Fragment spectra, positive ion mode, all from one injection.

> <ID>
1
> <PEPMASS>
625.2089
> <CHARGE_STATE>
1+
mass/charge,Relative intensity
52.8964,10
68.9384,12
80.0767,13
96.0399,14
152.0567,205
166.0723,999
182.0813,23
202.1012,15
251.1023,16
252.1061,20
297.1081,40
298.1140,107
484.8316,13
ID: By mass alone: 166.0723 C6H8N5O+. Ranked ion formulas (unconfirmed): C25H33N6O13+ 0.25. Elutes at 7.4 min.

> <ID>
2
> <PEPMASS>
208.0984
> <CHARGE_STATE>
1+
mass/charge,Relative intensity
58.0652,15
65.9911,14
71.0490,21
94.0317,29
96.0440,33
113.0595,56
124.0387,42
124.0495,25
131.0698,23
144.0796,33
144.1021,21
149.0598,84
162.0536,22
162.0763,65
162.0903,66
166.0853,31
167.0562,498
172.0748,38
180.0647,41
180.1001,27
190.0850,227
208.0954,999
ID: By mass alone: 113.0595 C6H9O2+, 96.0440 C5H6NO+. Elutes at 7.4 min.

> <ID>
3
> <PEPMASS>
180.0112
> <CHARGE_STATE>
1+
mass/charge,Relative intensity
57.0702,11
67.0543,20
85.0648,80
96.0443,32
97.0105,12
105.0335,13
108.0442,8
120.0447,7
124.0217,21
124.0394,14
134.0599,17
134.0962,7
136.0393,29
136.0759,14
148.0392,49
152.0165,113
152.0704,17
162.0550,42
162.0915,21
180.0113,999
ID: Ion formula probably C8H6NO2S+. Elutes at 7.4 min.

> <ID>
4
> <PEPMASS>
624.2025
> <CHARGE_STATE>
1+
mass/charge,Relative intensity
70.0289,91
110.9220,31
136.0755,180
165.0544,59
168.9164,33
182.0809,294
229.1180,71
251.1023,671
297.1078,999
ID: Ranked ion formulas (unconfirmed): C27H34N3O14+ 0.67. If right, neutral C27H33N3O14, [M+H]+. Assuming C27H34N3O14+: peaks explained: 297.1078 C13H17N2O6+, 251.1023 C12H15N2O4+, 229.1180 C10H17N2O4+, 182.0809 C9H12NO3+, 165.0544 C9H9O3+, 136.0755 C8H10NO+, 70.0289 C3H4NO+. Elutes at 7.4 min.

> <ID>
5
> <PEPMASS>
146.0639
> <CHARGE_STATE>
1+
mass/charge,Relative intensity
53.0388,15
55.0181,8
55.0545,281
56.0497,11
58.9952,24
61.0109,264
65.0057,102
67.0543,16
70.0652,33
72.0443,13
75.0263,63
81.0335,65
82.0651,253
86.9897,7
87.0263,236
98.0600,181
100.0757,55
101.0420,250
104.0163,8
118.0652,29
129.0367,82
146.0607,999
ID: Losses from the precursor: NH3 to 129.0367, CH3NO to 101.0420, CH4S to 98.0600. By mass alone: 100.0757 C5H10NO+, 98.0600 C5H8NO+, 82.0651 C5H8N+, 70.0652 C4H8N+, 67.0543 C5H7+, 55.0545 C4H7+, 53.0388 C4H5+. Elutes at 7.5 min.

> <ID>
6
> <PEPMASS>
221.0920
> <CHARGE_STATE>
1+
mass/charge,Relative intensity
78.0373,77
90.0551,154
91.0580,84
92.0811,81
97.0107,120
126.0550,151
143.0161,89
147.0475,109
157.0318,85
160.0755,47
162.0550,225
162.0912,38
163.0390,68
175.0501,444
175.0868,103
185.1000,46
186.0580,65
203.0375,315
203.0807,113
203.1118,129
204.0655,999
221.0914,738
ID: Tentatively 5-hydroxy-l-tryptophan, NC(Cc1c[nH]c2ccc(O)cc12)C(=O)O or a related isomer (C11H12N2O3, [M+H]+). Estimated probability 0.52. Elutes at 7.5 min.
Ranked candidates for C11H12N2O3 [M+H]+: 5-hydroxy-l-tryptophan, NC(Cc1c[nH]c2ccc(O)cc12)C(=O)O, p=0.33; NC(Cc1c[nH]c2cc(O)ccc12)C(=O)O, p=0.04; 3-(2-amino-5-hydroxy-1H-indol-3-yl)propanoic acid, Nc1[nH]c2ccc(O)cc2c1CCC(=O)O, p=0.03; none of these, p=0.60
Peaks: 90.0551: C3H8NO2+ (loss of C8H5NO); 126.0550: C6H8NO2+ (loss of C5H5NO); 160.0755: C10H10NO+ (loss of CH3NO2); 162.0550: C9H8NO2+ (loss of C2H5NO); 163.0390: C9H7O3+ (loss of C2H6N2); 175.0501: C9H7N2O2+ (loss of C2H6O); 175.0868: C10H11N2O+ (loss of CH2O2); 203.0807: C11H11N2O2+ (loss of H2O); 204.0655: C11H10NO3+ (loss of NH3); 221.0914: precursor

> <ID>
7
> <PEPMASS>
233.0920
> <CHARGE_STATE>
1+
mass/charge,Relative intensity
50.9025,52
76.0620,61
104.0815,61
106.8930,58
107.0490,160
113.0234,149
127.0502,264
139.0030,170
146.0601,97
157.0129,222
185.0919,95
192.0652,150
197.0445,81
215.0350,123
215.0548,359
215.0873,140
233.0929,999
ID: The ion is C12H13N2O3+. This ion alone may not settle the call. Elutes at 7.5 min.

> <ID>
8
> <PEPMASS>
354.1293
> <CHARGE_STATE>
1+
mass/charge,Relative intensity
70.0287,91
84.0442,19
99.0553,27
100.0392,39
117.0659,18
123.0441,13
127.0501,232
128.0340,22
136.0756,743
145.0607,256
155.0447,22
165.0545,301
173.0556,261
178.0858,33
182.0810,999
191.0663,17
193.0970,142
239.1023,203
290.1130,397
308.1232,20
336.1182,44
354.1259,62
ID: Tentatively Asp-Gly-Tyr, NC(CC(=O)O)C(=O)NCC(=O)NC(Cc1ccc(O)cc1)C(=O)O or a related isomer (C15H19N3O7, [M+H]+). Estimated probability 0.60. Elutes at 7.5 min.
Ranked candidates for C15H19N3O7 [M+H]+: Asp-Gly-Tyr, NC(CC(=O)O)C(=O)NCC(=O)NC(Cc1ccc(O)cc1)C(=O)O, p=0.60; Gly-Asp-Tyr, NCC(=O)NC(CC(=O)O)C(=O)NC(Cc1ccc(O)cc1)C(=O)O, p=0.04; none of these, p=0.36
Peaks: 70.0287: C3H4NO+; 127.0501: C5H7N2O2+; 136.0756: C8H10NO+; 145.0607: C5H9N2O3+; 165.0545: C9H9O3+ (loss of C6H11N3O4); 173.0556: C6H9N2O4+ (loss of C9H11NO3); 182.0810: C9H12NO3+ (loss of C6H8N2O4); 193.0970: C10H13N2O2+ (loss of C5H7NO5); 239.1023: C11H15N2O4+ (loss of C4H5NO3); 290.1130: C14H16N3O4+ (loss of CH2O2 + H2O); 336.1182: C15H18N3O6+ (loss of H2O); 354.1259: precursor

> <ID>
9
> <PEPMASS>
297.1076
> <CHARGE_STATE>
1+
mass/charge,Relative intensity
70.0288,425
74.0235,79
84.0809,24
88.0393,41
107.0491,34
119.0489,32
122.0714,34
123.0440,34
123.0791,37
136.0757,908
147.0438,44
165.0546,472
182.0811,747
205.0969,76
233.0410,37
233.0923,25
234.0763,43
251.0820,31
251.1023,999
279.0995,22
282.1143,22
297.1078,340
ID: [M+H]+ of C13H16N2O6; best candidate, uncertain: NC(CC(=O)NC(Cc1ccc(O)cc1)C(=O)O)C(=O)O. Estimated probability 0.61. Elutes at 7.6 min.
Ranked candidates for C13H16N2O6 [M+H]+: NC(CC(=O)NC(Cc1ccc(O)cc1)C(=O)O)C(=O)O, p=0.61; Aspartyltyrosine, NC(CC(=O)O)C(=O)NC(Cc1ccc(O)cc1)C(=O)O, p=0.09; none of these, p=0.30
Peaks: 70.0288: C3H4NO+; 74.0235: C2H4NO2+; 88.0393: C3H6NO2+; 136.0757: C8H10NO+ (loss of C5H7NO5); 147.0438: C9H7O2+ (loss of C4H10N2O4); 165.0546: C9H9O3+ (loss of C4H8N2O3); 182.0811: C9H12NO3+ (loss of C4H5NO3); 205.0969: C11H13N2O2+ (loss of C2H4O4); 234.0763: C12H12NO4+ (loss of CH5NO2); 251.1023: C12H15N2O4+ (loss of CH2O2); 297.1078: precursor

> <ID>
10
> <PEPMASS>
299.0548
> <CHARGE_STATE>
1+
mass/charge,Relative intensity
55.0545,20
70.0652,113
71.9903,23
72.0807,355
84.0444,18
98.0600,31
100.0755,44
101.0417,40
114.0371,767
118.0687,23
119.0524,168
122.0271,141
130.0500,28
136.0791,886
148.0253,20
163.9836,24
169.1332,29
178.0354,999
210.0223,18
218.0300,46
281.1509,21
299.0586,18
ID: [M+H]+ of C9H18N2O3S3; best candidate, uncertain: Sulforaphane-cysteine, C[S+]([O-])CCCCNC(=S)SCC(N)C(=O)O. Class: Carboxylic acids and derivatives. Estimated probability 0.53. Elutes at 7.6 min.
Ranked candidates for C9H18N2O3S3 [M+H]+: Sulforaphane-cysteine, C[S+]([O-])CCCCNC(=S)SCC(N)C(=O)O, p=0.53; none of these, p=0.47
Peaks: 70.0652: C4H8N+; 72.0807: C4H10N+; 100.0755: C5H10NO+ (loss of C4H9NO2S3); 101.0417: C5H9S+ (loss of C4H10N2O3S2); 114.0371: C5H8NS+ (loss of C4H11NO3S2); 119.0524: C5H11OS+ (loss of C4H8N2O2S2); 122.0271: C3H8NO2S+ (loss of C6H11NOS2); 136.0791: C5H14NOS+ (loss of C4H5NO2S2); 178.0354: C6H12NOS2+ (loss of C3H7NO2S); 218.0300: C8H12NO2S2+ (loss of CH7NOS); 299.0586: precursor

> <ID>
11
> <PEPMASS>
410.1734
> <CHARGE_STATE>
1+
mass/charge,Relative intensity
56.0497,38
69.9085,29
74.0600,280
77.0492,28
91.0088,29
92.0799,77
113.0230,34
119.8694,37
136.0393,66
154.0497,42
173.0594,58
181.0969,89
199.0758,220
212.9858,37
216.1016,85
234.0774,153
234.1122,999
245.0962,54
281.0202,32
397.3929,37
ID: By mass alone: 74.0600 C3H8NO+. Ranked ion formulas (unconfirmed): C19H28N3O5S+ 0.10. Elutes at 7.6 min.

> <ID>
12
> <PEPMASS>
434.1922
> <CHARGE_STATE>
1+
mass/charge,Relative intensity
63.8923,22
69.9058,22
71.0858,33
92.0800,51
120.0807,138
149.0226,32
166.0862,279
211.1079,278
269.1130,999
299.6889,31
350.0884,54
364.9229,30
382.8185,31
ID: Ion formula probably C21H28N3O7+. Estimated probability 0.66. Elutes at 7.6 min.
Peaks: 120.0807: C8H10N+; 166.0862: C9H12NO2+; 211.1079: C10H15N2O3+; 269.1130: C12H17N2O5+ (loss of C9H11NO2)

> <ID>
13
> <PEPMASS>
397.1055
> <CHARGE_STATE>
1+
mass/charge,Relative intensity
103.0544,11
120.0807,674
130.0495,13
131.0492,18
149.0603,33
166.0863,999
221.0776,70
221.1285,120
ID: By mass alone: 166.0863 C9H12NO2+, 120.0807 C8H10N+. Elutes at 7.6 min.

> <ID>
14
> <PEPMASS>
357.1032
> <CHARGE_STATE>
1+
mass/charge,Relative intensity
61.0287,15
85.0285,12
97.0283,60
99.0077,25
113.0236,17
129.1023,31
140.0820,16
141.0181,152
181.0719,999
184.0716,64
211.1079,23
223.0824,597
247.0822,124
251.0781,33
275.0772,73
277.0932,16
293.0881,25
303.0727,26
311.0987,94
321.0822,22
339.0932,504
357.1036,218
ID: Losses from the precursor: H2O to 339.0932, C6H8O6 to 181.0719. Ranked ion formulas (unconfirmed): C13H17N4O8+ 0.71. If right, neutral C13H16N4O8, [M+H]+. Assuming C13H17N4O8+: fragments: 339.0932 C13H15N4O7+, 311.0987 C12H15N4O6+, 275.0772 C12H11N4O4+, 247.0822 C11H11N4O3+, 223.0824 C9H11N4O3+, 184.0716 C7H10N3O3+, 181.0719 C7H9N4O2+, 141.0181 C6H5O4+, 97.0283 C5H5O2+. Elutes at 7.6 min.

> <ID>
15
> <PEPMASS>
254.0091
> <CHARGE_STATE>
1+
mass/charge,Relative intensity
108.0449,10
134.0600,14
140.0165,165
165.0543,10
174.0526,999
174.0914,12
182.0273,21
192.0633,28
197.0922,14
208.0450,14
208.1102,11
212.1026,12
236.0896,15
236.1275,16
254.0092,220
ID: Likely Paracetamol sulfate, CC(=O)Nc1ccc(OS(=O)(=O)O)cc1 (C8H9NO5S, [M+Na]+). Estimated probability 0.81. Elutes at 7.6 min.
Ranked candidates for C8H9NO5S [M+Na]+: Paracetamol sulfate, CC(=O)Nc1ccc(OS(=O)(=O)O)cc1, p=0.81; none of these, p=0.19
Peaks: 140.0165: C6H6NOS+ (loss of C2H3NaO4); 174.0526: C8H9NNaO2+ (loss of SO3); 254.0092: precursor

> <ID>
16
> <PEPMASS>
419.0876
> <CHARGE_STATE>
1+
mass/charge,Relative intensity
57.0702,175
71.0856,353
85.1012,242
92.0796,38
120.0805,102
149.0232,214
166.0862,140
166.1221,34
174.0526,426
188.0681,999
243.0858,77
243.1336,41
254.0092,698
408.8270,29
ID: Ranked ion formulas (unconfirmed): C17H20N2NaO7S+ 0.56. If right, neutral C17H20N2O7S, [M+Na]+. Assuming C17H20N2NaO7S+: fragment formulas: 254.0092 C8H9NNaO5S+, 243.0858 C11H15O6+, 188.0681 C9H11NNaO2+, 174.0526 C8H9NNaO2+, 166.0862 C9H12NO2+, 149.0232 C8H5O3+, 120.0805 C8H10N+, 85.1012 C6H13+, 71.0856 C5H11+, 57.0702 C4H9+. Elutes at 7.6 min.

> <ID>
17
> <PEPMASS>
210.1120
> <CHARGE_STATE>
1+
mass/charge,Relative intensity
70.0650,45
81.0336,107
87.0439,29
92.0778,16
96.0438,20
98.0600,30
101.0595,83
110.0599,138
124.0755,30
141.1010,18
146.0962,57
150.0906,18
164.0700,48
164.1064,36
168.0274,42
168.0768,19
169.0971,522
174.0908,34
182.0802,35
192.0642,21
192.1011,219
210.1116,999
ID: Ion C11H16NO3+, likely [M+H]+ of C11H15NO3; structure open. Estimated probability 0.87. Elutes at 7.6 min.
Peaks: 70.0650: C4H8N+ (loss of C7H8O3); 81.0336: C5H5O+ (loss of C6H11NO2); 87.0439: C4H7O2+ (loss of C7H9NO); 98.0600: C5H8NO+ (loss of C6H8O2); 101.0595: C5H9O2+ (loss of C6H7NO); 110.0599: C6H8NO+ (loss of C5H8O2); 124.0755: C7H10NO+ (loss of C4H6O2); 146.0962: C10H12N+ (loss of CH2O2 + H2O); 164.0700: C9H10NO2+ (loss of C2H6O); 164.1064: C10H14NO+ (loss of CH2O2); 174.0908: C11H12NO+ (loss of 2 H2O); 182.0802: C9H12NO3+ (loss of C2H4); 192.1011: C11H14NO2+ (loss of H2O); 210.1116: precursor

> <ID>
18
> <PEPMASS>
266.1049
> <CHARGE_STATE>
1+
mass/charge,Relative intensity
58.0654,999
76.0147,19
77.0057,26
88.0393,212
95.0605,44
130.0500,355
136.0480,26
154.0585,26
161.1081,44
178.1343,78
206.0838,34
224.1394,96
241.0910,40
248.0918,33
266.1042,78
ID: Ion formula probably C10H20NO5S+. This ion alone may not settle the call. Estimated probability 0.57. Elutes at 7.6 min.
Peaks: 58.0654: C3H8N+; 88.0393: C3H6NO2+ (loss of C7H14O3S); 130.0500: C5H8NO3+ (loss of C5H12O2S); 266.1042: precursor

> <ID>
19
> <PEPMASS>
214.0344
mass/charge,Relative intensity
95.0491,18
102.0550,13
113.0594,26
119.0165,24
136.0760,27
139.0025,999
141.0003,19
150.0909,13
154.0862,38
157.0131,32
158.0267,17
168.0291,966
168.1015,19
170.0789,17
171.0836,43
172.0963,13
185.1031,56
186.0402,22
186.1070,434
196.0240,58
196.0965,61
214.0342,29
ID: Likely 5-((carboxymethyl)-carbamoyl)furan-2-carboxylic acid, O=C(O)CNC(=O)c1ccc(C(=O)O)o1 (C8H7NO6, [M+H]+). Estimated probability 0.72. Elutes at 7.6 min.
Ranked candidates for C8H7NO6 [M+H]+: 5-((carboxymethyl)-carbamoyl)furan-2-carboxylic acid, O=C(O)CNC(=O)c1ccc(C(=O)O)o1, p=0.72; none of these, p=0.28
Peaks: 168.0291: C7H6NO4+ (loss of CH2O2); 196.0240: C8H6NO5+ (loss of H2O); 214.0342: precursor

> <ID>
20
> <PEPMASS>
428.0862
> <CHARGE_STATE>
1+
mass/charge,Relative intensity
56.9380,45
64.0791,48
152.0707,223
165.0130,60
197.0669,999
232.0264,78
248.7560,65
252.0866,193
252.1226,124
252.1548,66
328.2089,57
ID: By mass alone: 152.0707 C8H10NO2+. Elutes at 7.7 min.

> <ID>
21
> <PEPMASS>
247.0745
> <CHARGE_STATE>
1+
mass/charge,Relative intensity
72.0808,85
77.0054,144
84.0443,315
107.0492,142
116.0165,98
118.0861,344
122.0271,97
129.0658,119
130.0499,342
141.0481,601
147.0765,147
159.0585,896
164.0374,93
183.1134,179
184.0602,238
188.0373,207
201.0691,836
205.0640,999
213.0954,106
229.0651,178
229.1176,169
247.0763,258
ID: Ion C9H15N2O4S+, likely [M+H]+ of C9H14N2O4S; structure open. Class: Carboxylic acids and derivatives. Estimated probability 0.82. Elutes at 7.7 min.
Ranked candidates for C9H14N2O4S [M+H]+: CC(=O)NC(CSC1CNC(=O)C1)C(=O)O (in silico), p=0.12; none of these, p=0.88
Peaks: 72.0808: C4H10N+ (loss of C5H5NO4S); 77.0054: C2H5OS+ (loss of C7H10N2O3); 84.0443: C4H6NO+ (loss of C5H9NO3S); 107.0492: C7H7O+ (loss of C2H8N2O3S); 116.0165: C4H6NOS+ (loss of C5H9NO3); 118.0861: C5H12NO2+ (loss of C4H3NO2S); 122.0271: C3H8NO2S+ (loss of C6H7NO2); 129.0658: C5H9N2O2+ (loss of C4H6O2S); 130.0499: C5H8NO3+ (loss of C4H7NOS); 141.0481: C6H9N2S+ (loss of C3H6O4); 147.0765: C5H11N2O3+ (loss of C4H4OS); 159.0585: C6H11N2OS+ (loss of C3H4O3); 164.0374: C5H10NO3S+ (loss of C4H5NO); 183.1134: C9H15N2O2+ (loss of O2S); 184.0602: C8H10NO4+ (loss of CH5NS); 188.0373: C7H10NO3S+ (loss of C2H5NO); 201.0691: C8H13N2O2S+ (loss of CH2O2); 205.0640: C7H13N2O3S+ (loss of C2H2O); 247.0763: precursor

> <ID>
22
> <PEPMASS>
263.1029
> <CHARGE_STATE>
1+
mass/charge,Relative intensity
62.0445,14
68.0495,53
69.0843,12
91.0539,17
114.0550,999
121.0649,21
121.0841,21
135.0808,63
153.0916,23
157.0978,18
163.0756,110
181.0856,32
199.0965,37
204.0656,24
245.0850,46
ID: Ion C13H15N2O4+, likely [M+H]+ of C13H14N2O4; structure open. Estimated probability 0.86. Elutes at 7.7 min.
Peaks: 68.0495: C4H6N+ (loss of C9H9NO4); 114.0550: C5H8NO2+ (loss of C8H7NO2); 135.0808: C9H11O+ (loss of C4H4N2O3); 163.0756: C10H11O2+ (loss of C3H4N2O2)

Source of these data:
Organism or sample type: Homo sapiens
Treatment: nonsmokers
Material: urine
Method: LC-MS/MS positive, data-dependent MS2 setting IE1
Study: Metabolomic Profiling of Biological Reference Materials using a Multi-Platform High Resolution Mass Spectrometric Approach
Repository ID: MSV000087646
